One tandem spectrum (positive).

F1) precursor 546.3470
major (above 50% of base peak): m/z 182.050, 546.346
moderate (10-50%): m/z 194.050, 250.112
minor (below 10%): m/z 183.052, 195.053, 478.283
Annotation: Candidate ion formulas, none certain: C28H54NO5P2+ (100% of fragment height). RT 1015 s.

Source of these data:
Organism or sample type: Pseudoalteromonas
MS platform: impact II
Sample metadata: extract: fresh (wet) material; material: bacterial culture from coral isolate
Tags: microbeMAAST, Burkholderia, Virbrio
Repository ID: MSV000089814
